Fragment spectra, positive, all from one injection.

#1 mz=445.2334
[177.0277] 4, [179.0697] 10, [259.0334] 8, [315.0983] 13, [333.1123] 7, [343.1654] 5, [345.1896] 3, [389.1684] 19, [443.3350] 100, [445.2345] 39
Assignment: Losses from the precursor: C4H8 to 389.1684. Ion formula probably C20H39NaO7P+. Much of the strong signal is not assigned to this ion. Retention 716 s.

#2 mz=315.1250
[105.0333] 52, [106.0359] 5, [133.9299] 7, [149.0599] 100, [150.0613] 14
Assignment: Likely Diethylene glycol dibenzoate, O=C(OCCOCCOC(=O)c1ccccc1)c1ccccc1 or a close isomer (C18H18O5, [M+H]+). Retention 627 s.
Ranked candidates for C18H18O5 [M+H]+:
  Diethylene glycol dibenzoate, O=C(OCCOCCOC(=O)c1ccccc1)c1ccccc1 0.42
  other 0.58

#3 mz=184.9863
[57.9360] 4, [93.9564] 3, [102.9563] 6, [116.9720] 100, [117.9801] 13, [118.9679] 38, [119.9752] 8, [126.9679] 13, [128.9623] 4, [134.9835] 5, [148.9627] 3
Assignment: Reads as inorganic or metal-containing ion. Retention 649 s.

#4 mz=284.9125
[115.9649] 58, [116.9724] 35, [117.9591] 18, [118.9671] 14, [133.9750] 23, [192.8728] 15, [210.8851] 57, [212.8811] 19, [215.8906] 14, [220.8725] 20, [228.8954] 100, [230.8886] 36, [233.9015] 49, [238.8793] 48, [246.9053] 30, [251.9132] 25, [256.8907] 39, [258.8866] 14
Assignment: Reads as inorganic or metal-containing ion. Retention 644 s.

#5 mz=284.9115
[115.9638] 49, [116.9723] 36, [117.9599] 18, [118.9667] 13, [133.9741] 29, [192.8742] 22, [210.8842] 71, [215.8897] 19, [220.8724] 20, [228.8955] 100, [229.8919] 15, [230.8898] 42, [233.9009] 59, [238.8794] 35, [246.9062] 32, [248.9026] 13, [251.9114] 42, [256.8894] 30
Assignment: Reads as inorganic or metal-containing ion. Retention 717 s.

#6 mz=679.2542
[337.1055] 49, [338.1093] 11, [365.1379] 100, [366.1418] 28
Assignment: Candidate ion formulas, none certain: C40H39O10+ 0.15. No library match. Retention 648 s.

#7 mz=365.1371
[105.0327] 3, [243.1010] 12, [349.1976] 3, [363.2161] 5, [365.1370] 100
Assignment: Ion formula probably C20H22NaO5+. A better scan would help confirm this. Retention 699 s.

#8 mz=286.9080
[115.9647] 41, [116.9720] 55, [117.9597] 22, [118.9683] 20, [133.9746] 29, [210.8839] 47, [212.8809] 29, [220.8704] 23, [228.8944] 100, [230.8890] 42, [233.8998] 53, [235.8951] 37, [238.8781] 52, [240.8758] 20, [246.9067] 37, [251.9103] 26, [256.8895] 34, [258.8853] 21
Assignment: Reads as inorganic or metal-containing ion. Retention 695 s.

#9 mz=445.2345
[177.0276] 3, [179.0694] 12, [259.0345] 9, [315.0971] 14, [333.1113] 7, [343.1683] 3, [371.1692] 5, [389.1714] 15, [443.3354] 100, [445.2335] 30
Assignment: Losses from the precursor: C4H8 to 389.1714. Ion formula probably C20H39NaO7P+. Much of the strong signal is not assigned to this ion. Retention 655 s.

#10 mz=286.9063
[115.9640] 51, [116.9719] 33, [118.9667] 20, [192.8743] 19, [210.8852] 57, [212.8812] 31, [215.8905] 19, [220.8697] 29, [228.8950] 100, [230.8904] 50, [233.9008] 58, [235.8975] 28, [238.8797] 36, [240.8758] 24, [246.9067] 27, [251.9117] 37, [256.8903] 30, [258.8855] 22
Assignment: Reads as inorganic or metal-containing ion. Retention 654 s.

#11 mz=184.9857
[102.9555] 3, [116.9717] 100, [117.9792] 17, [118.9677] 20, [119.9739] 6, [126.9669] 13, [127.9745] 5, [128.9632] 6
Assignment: Reads as inorganic or metal-containing ion. Retention 703 s.

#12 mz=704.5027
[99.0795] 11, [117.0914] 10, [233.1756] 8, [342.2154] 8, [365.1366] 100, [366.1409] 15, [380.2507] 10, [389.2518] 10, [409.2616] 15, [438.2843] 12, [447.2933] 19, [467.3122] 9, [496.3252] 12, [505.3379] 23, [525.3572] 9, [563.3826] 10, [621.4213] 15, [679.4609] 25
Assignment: Candidate ion formulas, none certain: C41H71NO6P+ 0.09. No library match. Retention 706 s.

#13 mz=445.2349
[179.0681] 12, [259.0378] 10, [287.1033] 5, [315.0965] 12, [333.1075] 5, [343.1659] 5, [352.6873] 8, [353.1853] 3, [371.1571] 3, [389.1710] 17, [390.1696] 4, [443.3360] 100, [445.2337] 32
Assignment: Losses from the precursor: C4H8 to 389.1710. Ion formula probably C20H39NaO7P+. Retention 685 s.

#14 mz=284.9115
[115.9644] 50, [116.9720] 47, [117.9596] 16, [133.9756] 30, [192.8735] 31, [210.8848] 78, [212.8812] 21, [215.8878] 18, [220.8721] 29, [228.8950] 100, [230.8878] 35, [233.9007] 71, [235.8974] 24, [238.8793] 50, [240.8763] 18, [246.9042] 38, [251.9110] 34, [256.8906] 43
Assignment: Reads as inorganic or metal-containing ion. Retention 680 s.

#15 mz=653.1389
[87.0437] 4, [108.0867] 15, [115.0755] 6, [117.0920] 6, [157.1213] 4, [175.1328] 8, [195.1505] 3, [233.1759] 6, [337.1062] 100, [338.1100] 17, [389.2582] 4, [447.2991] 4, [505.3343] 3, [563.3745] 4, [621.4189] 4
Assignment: Formula: undetermined. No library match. Retention 676 s.

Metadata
Source: Homo sapiens
Acquired on: maXis
Preparation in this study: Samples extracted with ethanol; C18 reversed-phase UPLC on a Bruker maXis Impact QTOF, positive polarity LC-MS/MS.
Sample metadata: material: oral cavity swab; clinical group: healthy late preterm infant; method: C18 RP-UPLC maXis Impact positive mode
